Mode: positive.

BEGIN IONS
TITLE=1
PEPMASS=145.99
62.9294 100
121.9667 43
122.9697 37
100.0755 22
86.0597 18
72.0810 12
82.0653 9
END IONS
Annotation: Reads as inorganic or metal-containing ion. This scan alone may not settle the call. RT = 689 s

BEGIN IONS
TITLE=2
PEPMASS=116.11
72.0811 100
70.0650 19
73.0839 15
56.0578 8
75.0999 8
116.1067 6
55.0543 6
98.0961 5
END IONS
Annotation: Unassigned. RT = 692 s

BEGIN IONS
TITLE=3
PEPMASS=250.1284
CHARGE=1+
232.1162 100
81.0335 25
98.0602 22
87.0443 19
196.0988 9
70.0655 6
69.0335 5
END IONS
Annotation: Small ions: 98.0602 C5H8NO+, 87.0443 C4H7O2+, 70.0655 C4H8N+, 69.0335 C4H5O+. RT = 695 s

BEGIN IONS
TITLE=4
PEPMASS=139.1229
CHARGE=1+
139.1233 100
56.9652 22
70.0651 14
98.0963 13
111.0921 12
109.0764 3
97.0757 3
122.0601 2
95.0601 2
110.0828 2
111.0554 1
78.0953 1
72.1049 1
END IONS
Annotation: The ion at 70.0651 would be the monomer if this is a proton-bound dimer. Small ions: 111.0921 C6H11N2+, 109.0764 C6H9N2+, 98.0963 C6H12N+, 97.0757 C5H9N2+, 95.0601 C5H7N2+, 70.0651 C4H8N+. Commonly read as 70.0651 (proline immonium), though other structures fit. RT = 692 s

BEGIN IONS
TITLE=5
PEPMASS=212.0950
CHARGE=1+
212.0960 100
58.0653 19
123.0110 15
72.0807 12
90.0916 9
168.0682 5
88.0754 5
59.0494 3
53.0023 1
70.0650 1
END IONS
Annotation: Small ions: 90.0916 C4H12NO+, 88.0754 C4H10NO+, 72.0807 C4H10N+, 70.0650 C4H8N+, 59.0494 C3H7O+, 58.0653 C3H8N+. RT = 691 s

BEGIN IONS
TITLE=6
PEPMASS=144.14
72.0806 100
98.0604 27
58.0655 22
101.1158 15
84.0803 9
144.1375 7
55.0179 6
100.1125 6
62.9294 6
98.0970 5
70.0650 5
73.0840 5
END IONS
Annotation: Small ions: 100.1125 C6H14N+, 72.0806 C4H10N+, 70.0650 C4H8N+, 58.0655 C3H8N+. RT = 692 s

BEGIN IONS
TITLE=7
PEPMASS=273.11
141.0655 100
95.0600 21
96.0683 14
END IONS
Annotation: Small ions: 141.0655 C6H9N2O2+, 95.0600 C5H7N2+. RT = 692 s

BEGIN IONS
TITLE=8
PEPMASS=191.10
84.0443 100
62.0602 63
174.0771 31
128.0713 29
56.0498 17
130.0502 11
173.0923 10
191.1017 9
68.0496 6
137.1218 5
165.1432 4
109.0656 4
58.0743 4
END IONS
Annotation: Small ions: 62.0602 C2H8NO+. RT = 694 s

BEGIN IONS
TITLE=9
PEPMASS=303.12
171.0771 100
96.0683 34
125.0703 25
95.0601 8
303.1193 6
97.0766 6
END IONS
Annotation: Small ions: 97.0766 C5H9N2+, 95.0601 C5H7N2+. RT = 687 s

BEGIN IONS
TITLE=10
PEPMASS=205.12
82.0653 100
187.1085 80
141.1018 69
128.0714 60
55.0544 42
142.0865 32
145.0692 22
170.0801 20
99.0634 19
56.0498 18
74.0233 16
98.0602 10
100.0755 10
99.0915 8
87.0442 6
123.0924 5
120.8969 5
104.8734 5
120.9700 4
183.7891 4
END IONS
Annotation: Small ions: 142.0865 C7H12NO2+, 141.1018 C7H13N2O+, 100.0755 C5H10NO+, 99.0915 C5H11N2+, 98.0602 C5H8NO+, 87.0442 C4H7O2+, 82.0653 C5H8N+, 56.0498 C3H6N+, 55.0544 C4H7+. RT = 689 s

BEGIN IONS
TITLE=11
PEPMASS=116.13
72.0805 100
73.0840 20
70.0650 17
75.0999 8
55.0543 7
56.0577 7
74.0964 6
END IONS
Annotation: Small ions: 74.0964 C4H12N+, 72.0805 C4H10N+. RT = 695 s

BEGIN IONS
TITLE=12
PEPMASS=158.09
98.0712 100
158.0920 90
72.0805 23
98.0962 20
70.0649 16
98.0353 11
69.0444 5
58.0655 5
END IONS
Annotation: Small ions: 98.0353 C3H4N3O+. RT = 695 s

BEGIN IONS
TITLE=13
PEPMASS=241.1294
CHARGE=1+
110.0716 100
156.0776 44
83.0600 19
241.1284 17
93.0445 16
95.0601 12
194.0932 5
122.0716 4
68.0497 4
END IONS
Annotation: Small ions: 110.0716 C5H8N3+, 95.0601 C5H7N2+, 93.0445 C5H5N2+, 83.0600 C4H7N2+. Commonly read as 110.0716 (histidine immonium), though other structures fit. RT = 695 s

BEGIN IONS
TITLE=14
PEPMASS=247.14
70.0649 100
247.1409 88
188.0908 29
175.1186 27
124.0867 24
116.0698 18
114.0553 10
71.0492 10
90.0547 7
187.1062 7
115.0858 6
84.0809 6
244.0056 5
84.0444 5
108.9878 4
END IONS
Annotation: Small ions: 124.0867 C6H10N3+, 114.0553 C5H8NO2+, 90.0547 C3H8NO2+, 84.0809 C5H10N+, 71.0492 C4H7O+, 70.0649 C4H8N+. Commonly read as 70.0649 (proline immonium), though other structures fit. RT = 690 s

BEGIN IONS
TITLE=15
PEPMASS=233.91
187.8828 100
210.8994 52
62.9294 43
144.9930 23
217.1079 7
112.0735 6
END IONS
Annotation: Reads as inorganic or metal-containing ion. RT = 693 s

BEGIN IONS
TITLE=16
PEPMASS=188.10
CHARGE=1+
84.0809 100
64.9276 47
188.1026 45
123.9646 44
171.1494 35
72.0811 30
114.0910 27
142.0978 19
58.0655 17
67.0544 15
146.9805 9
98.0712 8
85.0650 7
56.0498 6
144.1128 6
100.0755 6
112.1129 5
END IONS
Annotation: Small ions: 58.0655 C3H8N+. RT = 695 s

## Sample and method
Species: Homo sapiens
MS platform: Q Exactive
Preparation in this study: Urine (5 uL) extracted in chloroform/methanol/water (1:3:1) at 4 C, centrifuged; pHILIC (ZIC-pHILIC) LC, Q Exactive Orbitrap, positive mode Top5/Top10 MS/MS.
Sample: extract: chloroform/methanol/water (1:3:1); smoking: NonSmoker; method: pHILIC, Q Exactive, positive mode MS/MS; clinical group: resistant hypertension patients; material: urine
Data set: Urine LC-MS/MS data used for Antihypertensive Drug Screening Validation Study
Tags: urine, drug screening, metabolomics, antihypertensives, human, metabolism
